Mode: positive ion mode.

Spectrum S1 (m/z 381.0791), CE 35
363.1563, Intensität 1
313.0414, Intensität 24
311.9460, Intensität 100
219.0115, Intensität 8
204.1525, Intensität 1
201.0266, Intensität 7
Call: Reads as inorganic or metal-containing ion. This scan alone may not settle the call. Estimated probability 0.78. It comes off at 401 s.

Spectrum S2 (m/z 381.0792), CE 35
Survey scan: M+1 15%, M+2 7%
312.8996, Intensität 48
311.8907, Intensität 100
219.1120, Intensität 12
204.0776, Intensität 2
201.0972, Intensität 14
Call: Reads as inorganic or metal-containing ion. Estimated probability 0.65. It comes off at 403 s.

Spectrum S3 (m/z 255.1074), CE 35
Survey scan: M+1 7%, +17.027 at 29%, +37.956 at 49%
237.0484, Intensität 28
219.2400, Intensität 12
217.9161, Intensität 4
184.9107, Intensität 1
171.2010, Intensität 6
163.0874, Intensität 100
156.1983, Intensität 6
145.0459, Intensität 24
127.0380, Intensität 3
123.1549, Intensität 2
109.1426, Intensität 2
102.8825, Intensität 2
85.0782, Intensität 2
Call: Best ion formula, uncertain: C9H19O8+. Some main peaks are unassigned, so the spectrum may be mixed. It comes off at 404 s.

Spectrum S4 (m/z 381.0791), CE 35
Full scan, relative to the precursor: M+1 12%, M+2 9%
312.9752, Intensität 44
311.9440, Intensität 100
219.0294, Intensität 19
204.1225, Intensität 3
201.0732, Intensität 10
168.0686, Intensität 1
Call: Reads as inorganic or metal-containing ion. Estimated probability 0.80. It comes off at 404 s.

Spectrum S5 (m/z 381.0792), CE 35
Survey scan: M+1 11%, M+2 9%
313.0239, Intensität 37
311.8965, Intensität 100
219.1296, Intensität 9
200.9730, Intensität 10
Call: Reads as inorganic or metal-containing ion. This scan alone may not settle the call. Estimated probability 0.78. It comes off at 406 s.

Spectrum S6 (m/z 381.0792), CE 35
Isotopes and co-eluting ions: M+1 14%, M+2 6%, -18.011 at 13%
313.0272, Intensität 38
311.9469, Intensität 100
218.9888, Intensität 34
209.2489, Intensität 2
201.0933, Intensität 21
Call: Reads as inorganic or metal-containing ion. This scan alone may not settle the call. Estimated probability 0.78. It comes off at 408 s.

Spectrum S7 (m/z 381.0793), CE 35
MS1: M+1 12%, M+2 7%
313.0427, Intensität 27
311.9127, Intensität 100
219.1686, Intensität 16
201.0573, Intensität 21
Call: Reads as inorganic or metal-containing ion. This scan alone may not settle the call. Estimated probability 0.78. It comes off at 409 s.

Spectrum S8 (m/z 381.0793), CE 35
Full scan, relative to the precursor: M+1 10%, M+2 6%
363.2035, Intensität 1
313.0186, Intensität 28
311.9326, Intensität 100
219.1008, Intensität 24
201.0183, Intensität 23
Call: Reads as inorganic or metal-containing ion. This scan alone may not settle the call. Estimated probability 0.78. It comes off at 411 s.

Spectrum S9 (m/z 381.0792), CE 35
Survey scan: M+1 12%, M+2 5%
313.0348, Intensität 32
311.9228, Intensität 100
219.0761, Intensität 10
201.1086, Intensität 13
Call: Reads as inorganic or metal-containing ion. This scan alone may not settle the call. Estimated probability 0.78. It comes off at 414 s.

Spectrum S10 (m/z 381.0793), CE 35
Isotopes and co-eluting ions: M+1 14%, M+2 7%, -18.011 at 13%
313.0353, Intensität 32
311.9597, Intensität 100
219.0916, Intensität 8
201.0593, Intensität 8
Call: Reads as inorganic or metal-containing ion. This scan alone may not settle the call. Estimated probability 0.78. It comes off at 416 s.

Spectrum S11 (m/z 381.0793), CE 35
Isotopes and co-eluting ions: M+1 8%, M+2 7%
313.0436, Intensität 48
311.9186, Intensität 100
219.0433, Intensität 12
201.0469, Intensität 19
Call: Reads as inorganic or metal-containing ion. This scan alone may not settle the call. Estimated probability 0.78. It comes off at 418 s.

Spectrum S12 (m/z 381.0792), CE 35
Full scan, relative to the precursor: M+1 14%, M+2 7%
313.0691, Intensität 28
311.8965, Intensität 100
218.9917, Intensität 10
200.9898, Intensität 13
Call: Reads as inorganic or metal-containing ion. This scan alone may not settle the call. Estimated probability 0.78. It comes off at 421 s.

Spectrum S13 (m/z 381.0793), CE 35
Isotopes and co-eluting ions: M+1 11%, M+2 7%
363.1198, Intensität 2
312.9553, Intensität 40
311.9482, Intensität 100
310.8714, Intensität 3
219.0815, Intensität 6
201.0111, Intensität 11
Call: Reads as inorganic or metal-containing ion. Estimated probability 0.65. It comes off at 423 s.

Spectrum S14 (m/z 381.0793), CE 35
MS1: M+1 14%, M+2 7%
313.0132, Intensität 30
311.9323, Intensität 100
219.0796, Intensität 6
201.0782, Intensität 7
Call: Reads as inorganic or metal-containing ion. This scan alone may not settle the call. Estimated probability 0.78. It comes off at 425 s.

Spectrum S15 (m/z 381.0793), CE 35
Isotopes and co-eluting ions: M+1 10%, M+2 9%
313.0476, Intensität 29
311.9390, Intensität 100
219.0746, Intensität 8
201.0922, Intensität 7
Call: Reads as inorganic or metal-containing ion. This scan alone may not settle the call. Estimated probability 0.78. It comes off at 427 s.

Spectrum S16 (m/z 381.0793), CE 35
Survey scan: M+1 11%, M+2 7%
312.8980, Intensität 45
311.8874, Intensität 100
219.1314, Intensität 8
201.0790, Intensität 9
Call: Reads as inorganic or metal-containing ion. Estimated probability 0.65. It comes off at 428 s.

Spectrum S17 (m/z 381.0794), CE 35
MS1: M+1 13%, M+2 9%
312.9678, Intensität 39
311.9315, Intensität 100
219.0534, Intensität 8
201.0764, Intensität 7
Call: Reads as inorganic or metal-containing ion. Estimated probability 0.65. It comes off at 430 s.

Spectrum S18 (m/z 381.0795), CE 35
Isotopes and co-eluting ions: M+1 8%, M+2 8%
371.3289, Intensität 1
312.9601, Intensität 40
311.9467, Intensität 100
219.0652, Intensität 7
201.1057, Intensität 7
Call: Reads as inorganic or metal-containing ion. This scan alone may not settle the call. Estimated probability 0.78. It comes off at 432 s.

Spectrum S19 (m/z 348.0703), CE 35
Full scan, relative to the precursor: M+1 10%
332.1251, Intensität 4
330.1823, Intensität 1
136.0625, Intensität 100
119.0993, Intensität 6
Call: Best ion formula, uncertain: C10H15N5O7P+. Estimated probability 0.53. It comes off at 437 s.
Candidates for C10H14N5O7P [M+H]+, with the chance of each: 2'-Adenylic acid, Nc1ncnc2c1ncn2C1OC(CO)C(O)C1OP(=O)(O)O: 25% | other: 75%

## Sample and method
Study organism: Spinacia oleracea
Acquired on: LTQ-FT (Thermo Fisher Scientific)
Sample: tissue: leaf; organism: Spinacia oleracea; cultivar: Nihon
